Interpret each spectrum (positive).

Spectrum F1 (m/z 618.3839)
227.1280 999 C12H19O4+
125.0961 552
189.1121 462 C9H17O4+
413.2539 434 C22H37O7+
97.1013 337 C7H13+
397.2222 294 C21H33O7+
123.1168 239 C9H15+
415.2330 197 C21H35O8+
81.0701 166 C6H9+
583.3484 157 C31H51O10+ loss of H2O + NH3
83.0857 148 C6H11+
107.0856 143 C8H11+
187.1329 139 C10H19O3+
133.1012 118
67.0546 105 C5H7+
245.1384 101 C12H21O5+
171.1020 101 C9H15O3+
93.0700 98 C7H9+
153.0912 93 C9H13O2+
55.0548 89 C4H7+
95.0855 89 C7H11+
109.1013 87 C8H13+
151.1119 59 C10H15O+
111.0805 58 C7H11O+
135.0804 57
228.1313 55
213.1120 52 C11H17O4+
143.1066 46 C8H15O2+
79.0545 44 C6H7+
59.0496 44 C3H7O+
69.0703 42 C5H9+
121.1013 42
123.0805 38
243.1584 38
105.0699 37
85.0649 36
Call: Ion formula probably C31H56NO11+. RT 5.0 min.

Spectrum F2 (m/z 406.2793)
201.1485 999 C11H21O3+
371.2431 711 C20H35O6+ loss of H2O + NH3
227.1280 705
125.0961 554
245.1383 515 C12H21O5+ loss of C8H19NO2
189.1122 506 C9H17O4+
57.0704 416 C4H9+
97.1013 353 C7H13+
127.1118 339 C8H15O+
171.1017 115 C9H15O3+
109.1012 114 C8H13+
83.0857 100 C6H11+
107.0856 98 C8H11+
67.0546 89 C5H7+
55.0547 61 C4H7+
145.1223 56 C8H17O2+
135.0804 51
81.0701 51 C6H9+
372.2465 48
153.0910 48 C9H13O2+
57.0340 46 C3H5O+
202.1519 39
93.0700 38
143.1066 37
69.0338 31
228.1312 31
Call: Ion formula probably C20H40NO7+. RT 5.0 min.

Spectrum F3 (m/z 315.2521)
187.1118 999
141.1274 327 C9H17O+ loss of C9H18O3
57.0704 257 C4H9+
71.0859 256 C5H11+
81.0701 211 C6H9+
279.2316 199 C18H31O2+ loss of 2 H2O
95.0856 172 C7H11+
121.1012 169
83.0857 157 C6H11+
109.1012 154 C8H13+
67.0546 118 C5H7+
123.1168 111 C9H15+ loss of C9H20O4
199.1118 88
93.0700 83 C7H9+
188.1153 83
159.1019 79 C8H15O3+ loss of C10H20O
269.1898 76
69.0702 75 C5H9+
175.0968 66 C8H15O4+ loss of C10H20
111.0805 64 C7H11O+
213.1274 61
135.1168 60 C10H15+ loss of C8H20O4
227.1435 60
107.0856 58 C8H11+
183.1381 57 C11H19O2+ loss of C7H16O2
261.2213 53 C18H29O+ loss of 3 H2O
147.0804 50 C10H11O+ loss of C8H24O3
97.1012 46 C7H13+
55.0548 46 C4H7+
127.1118 46 C8H15O+ loss of C10H20O3
139.1117 45 C9H15O+ loss of C9H20O3
173.1174 43 C9H17O3+ loss of C9H18O
131.0856 41 C10H11+ loss of C8H24O4
79.0544 36
145.0650 36
233.2265 35
Call: Ion C18H35O4+, likely [M+H]+ of C18H34O4; structure open. RT 5.1 min.

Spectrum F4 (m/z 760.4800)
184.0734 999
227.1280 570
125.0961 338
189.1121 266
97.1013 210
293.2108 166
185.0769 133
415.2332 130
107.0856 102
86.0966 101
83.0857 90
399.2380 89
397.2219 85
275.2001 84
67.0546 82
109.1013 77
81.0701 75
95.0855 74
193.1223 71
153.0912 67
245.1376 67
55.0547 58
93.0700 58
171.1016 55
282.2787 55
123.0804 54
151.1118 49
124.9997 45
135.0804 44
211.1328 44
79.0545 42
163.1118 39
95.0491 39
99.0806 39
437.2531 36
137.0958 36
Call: Low-mass fragments fit 109.1013 C8H13+, 107.0856 C8H11+, 97.1013 C7H13+, 95.0855 C7H11+, 93.0700 C7H9+, 86.0966 C5H12N+, 83.0857 C6H11+, 81.0701 C6H9+, 67.0546 C5H7+, 55.0547 C4H7+. RT 5.1 min.

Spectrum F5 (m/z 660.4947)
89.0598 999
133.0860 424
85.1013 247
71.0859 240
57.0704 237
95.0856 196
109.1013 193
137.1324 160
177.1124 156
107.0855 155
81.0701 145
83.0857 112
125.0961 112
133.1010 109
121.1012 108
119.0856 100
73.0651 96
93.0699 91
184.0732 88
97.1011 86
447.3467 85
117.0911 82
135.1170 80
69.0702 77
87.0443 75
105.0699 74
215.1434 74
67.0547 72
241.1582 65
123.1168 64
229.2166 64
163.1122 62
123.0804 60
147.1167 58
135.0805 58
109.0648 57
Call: Low-mass fragments fit 163.1122 C11H15O+, 147.1167 C11H15+, 137.1324 C10H17+, 135.1170 C10H15+, 123.1168 C9H15+, 119.0856 C9H11+, 109.1013 C8H13+, 107.0855 C8H11+, 105.0699 C8H9+, 97.1011 C7H13+, 95.0856 C7H11+, 93.0699 C7H9+, 89.0598 C4H9O2+, 87.0443 C4H7O2+, 85.1013 C6H13+, 83.0857 C6H11+, 81.0701 C6H9+, 73.0651 C4H9O+, 71.0859 C5H11+, 69.0702 C5H9+, 67.0547 C5H7+, 57.0704 C4H9+. Possible markers: 89.0598 (polyethylene glycol unit). RT 5.2 min.

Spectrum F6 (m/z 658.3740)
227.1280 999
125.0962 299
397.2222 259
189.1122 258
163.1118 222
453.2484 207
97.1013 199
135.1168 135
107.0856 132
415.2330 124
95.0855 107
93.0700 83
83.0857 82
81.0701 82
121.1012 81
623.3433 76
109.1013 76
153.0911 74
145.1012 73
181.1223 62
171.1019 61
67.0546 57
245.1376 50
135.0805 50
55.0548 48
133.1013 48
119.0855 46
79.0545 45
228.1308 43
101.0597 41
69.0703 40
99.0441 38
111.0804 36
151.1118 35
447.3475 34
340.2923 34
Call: Low-mass fragments fit 171.1019 C9H15O3+, 145.1012 C11H13+, 135.1168 C10H15+, 109.1013 C8H13+, 107.0856 C8H11+, 97.1013 C7H13+, 95.0855 C7H11+, 93.0700 C7H9+, 83.0857 C6H11+, 81.0701 C6H9+, 67.0546 C5H7+. RT 5.0 min.

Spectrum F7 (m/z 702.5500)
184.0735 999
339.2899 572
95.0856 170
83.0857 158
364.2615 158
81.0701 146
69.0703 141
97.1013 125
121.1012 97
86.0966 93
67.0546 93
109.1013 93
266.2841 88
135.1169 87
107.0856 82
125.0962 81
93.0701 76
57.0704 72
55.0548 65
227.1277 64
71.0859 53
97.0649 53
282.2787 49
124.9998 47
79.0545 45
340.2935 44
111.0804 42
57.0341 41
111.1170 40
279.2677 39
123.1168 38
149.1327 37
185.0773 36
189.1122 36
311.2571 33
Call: Low-mass fragments fit 135.1169 C10H15+, 109.1013 C8H13+, 107.0856 C8H11+, 97.1013 C7H13+, 95.0856 C7H11+, 93.0701 C7H9+, 86.0966 C5H12N+, 83.0857 C6H11+, 81.0701 C6H9+, 71.0859 C5H11+, 69.0703 C5H9+, 67.0546 C5H7+, 57.0704 C4H9+, 55.0548 C4H7+. RT 5.1 min.

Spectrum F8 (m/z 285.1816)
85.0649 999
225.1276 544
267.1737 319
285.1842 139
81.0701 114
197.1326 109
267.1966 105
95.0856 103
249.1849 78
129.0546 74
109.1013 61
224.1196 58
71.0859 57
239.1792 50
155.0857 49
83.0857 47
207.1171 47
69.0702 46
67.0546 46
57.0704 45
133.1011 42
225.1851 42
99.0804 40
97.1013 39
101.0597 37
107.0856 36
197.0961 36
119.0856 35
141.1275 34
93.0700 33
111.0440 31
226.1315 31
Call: Low-mass fragments fit 109.1013 C8H13+, 95.0856 C7H11+, 81.0701 C6H9+, 71.0859 C5H11+. RT 5.0 min.

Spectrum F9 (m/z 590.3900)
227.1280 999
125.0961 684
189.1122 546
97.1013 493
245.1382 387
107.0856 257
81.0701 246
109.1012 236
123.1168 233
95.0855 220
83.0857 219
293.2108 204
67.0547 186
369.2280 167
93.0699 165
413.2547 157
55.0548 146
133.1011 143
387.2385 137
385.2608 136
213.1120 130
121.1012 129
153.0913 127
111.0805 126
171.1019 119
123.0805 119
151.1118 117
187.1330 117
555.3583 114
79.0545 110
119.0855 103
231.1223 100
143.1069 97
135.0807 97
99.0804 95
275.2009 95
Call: Formula candidates: C30H56NO10+, score 0.56. Assuming C30H56NO10+: fragments: 413.2547 C22H37O7+, 387.2385 C20H35O7+, 385.2608 C21H37O6+, 369.2280 C20H33O6+, 293.2108 C18H29O3+, 275.2009 C18H27O2+, 245.1382 C12H21O5+, 231.1223 C11H19O5+, 227.1280 C12H19O4+, 213.1120 C11H17O4+, 189.1122 C9H17O4+, 187.1330 C10H19O3+, 171.1019 C9H15O3+, 153.0913 C9H13O2+, 151.1118 C10H15O+, 143.1069 C8H15O2+, 123.1168 C9H15+, 119.0855 C9H11+, 111.0805 C7H11O+, 109.1012 C8H13+, 107.0856 C8H11+, 99.0804 C6H11O+, 97.1013 C7H13+, 95.0855 C7H11+, 93.0699 C7H9+, 83.0857 C6H11+, 81.0701 C6H9+, 79.0545 C6H7+, 67.0547 C5H7+, 55.0548 C4H7+. RT 5.0 min.

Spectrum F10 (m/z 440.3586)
89.0598 999 C4H9O2+
133.0859 438
85.1013 254 C6H13+
71.0859 226 C5H11+
57.0704 169 C4H9+
423.3317 132 C22H47O7+ loss of NH3
177.1122 126 C8H17O4+
283.1747 80 C12H27O7+ loss of C10H23N
229.2163 78 C14H29O2+
73.0651 51 C4H9O+
83.0857 33
141.1637 32
99.1168 32
185.1900 30
Call: [M+NH4]+ of C22H46O7; a weak lead is CCCCCCCCCCOCCOCCOCCOCCOCCOCCO or something close to it. Likely class: Organooxygen compounds. RT 5.2 min.
Ranked candidates for C22H46O7 [M+NH4]+: CCCCCCCCCCOCCOCCOCCOCCOCCOCCO: 64%; CC(C)CCCCCCCOCCOCCOCCOCCOCCOCCO: 6%; other: 30%

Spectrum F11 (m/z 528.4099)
89.0598 999 C4H9O2+
133.0859 498
85.1013 258 C6H13+
71.0859 236 C5H11+
57.0704 183 C4H9+
177.1122 151 C8H17O4+
229.2163 79 C14H29O2+
73.0651 65 C4H9O+
117.0910 57 C6H13O2+
511.3842 57 C26H55O9+ loss of NH3
273.2422 49 C16H33O3+
87.0442 46 C4H7O2+
185.1901 37
141.1638 35
99.1169 33
371.2278 31
Call: Likely CCCCCCCCCCOCCOCCOCCOCCOCCOCCOCCOCCO or a close isomer (C26H54O9, [M+NH4]+). Likely class: Organooxygen compounds. RT 5.2 min.
Ranked candidates for C26H54O9 [M+NH4]+: CCCCCCCCCCOCCOCCOCCOCCOCCOCCOCCOCCO: 71%; other: 29%

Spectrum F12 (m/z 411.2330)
199.1693 999 C12H23O2+
411.2354 467 C20H36NaO7+ precursor
200.1727 236
95.0856 44 C7H11+
71.0858 37
81.0701 37
93.0699 34
109.1013 31
Call: Ion formula probably C20H36NaO7+. A better scan would help confirm this. RT 5.0 min.

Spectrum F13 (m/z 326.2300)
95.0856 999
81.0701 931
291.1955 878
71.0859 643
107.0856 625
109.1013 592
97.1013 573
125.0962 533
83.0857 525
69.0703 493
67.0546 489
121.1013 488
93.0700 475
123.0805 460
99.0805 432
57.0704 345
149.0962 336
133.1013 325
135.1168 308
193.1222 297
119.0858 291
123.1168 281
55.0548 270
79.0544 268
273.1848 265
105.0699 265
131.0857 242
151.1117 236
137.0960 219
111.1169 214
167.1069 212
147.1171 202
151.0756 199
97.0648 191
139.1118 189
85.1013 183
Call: Low-mass fragments fit 123.1168 C9H15+, 119.0858 C9H11+, 111.1169 C8H15+, 109.1013 C8H13+, 107.0856 C8H11+, 105.0699 C8H9+, 97.1013 C7H13+, 95.0856 C7H11+, 93.0700 C7H9+, 85.1013 C6H13+, 83.0857 C6H11+, 81.0701 C6H9+, 79.0544 C6H7+, 71.0859 C5H11+, 69.0703 C5H9+, 67.0546 C5H7+, 57.0704 C4H9+, 55.0548 C4H7+. RT 5.1 min.

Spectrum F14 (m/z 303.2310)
303.2312 999 C20H31O2+ precursor
284.2852 440
163.1119 155 C11H15O+ loss of C9H16O
95.0856 113 C7H11+
161.1326 101 C12H17+ loss of C8H14O2
81.0701 94 C6H9+
107.0856 90 C8H11+ loss of C12H20O2
285.2206 84 C20H29O+ loss of H2O
109.1013 82 C8H13+ loss of C12H18O2
189.1275 77 C13H17O+ loss of C7H14O
93.0699 70 C7H9+
153.0911 60 C9H13O2+ loss of C11H18
67.0546 55 C5H7+
83.0857 54 C6H11+
254.2754 54
285.2880 51
119.0856 50 C9H11+ loss of C11H20O2
135.1166 46 C10H15+ loss of C10H16O2
273.2206 46 C19H29O+ loss of CH2O
147.1169 45 C11H15+ loss of C9H16O2
69.0702 44 C5H9+
123.1168 44 C9H15+ loss of C11H16O2
282.2787 42
56.0500 41
266.2756 40
105.0699 40 C8H9+ loss of C12H22O2
121.1012 39
57.0704 37 C4H9+
173.1326 37 C13H17+ loss of C7H14O2
145.1013 36 C11H13+ loss of C9H18O2
133.1012 36
97.1012 34 C7H13+
135.0806 33
149.0961 33
71.0858 32 C5H11+
55.0548 32 C4H7+
Call: Ion formula probably C20H31O2+. RT 5.1 min.

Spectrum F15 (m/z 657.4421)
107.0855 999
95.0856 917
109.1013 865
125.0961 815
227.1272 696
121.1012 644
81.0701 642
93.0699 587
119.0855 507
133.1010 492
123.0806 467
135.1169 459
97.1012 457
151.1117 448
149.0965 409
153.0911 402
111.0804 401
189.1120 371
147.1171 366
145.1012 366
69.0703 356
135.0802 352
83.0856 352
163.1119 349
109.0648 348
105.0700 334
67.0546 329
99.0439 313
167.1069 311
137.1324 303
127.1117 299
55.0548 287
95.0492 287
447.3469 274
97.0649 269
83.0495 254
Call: Low-mass fragments fit 147.1171 C11H15+, 145.1012 C11H13+, 137.1324 C10H17+, 135.1169 C10H15+, 119.0855 C9H11+, 109.1013 C8H13+, 107.0855 C8H11+, 105.0700 C8H9+, 97.1012 C7H13+, 95.0856 C7H11+, 93.0699 C7H9+, 83.0856 C6H11+, 83.0495 C5H7O+, 81.0701 C6H9+, 69.0703 C5H9+, 67.0546 C5H7+, 55.0548 C4H7+. Formula candidates: C32H65O13+, score 0.48. RT 5.1 min.

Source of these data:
Source: Homo sapiens
MS platform: Q Exactive
Material: vagina
Method: C18 positive ESI, Q Exactive
Extract: ethanol-water (9:1)
Clinical group: healthy
Study: Amerindians UrbanizationGradient
MassIVE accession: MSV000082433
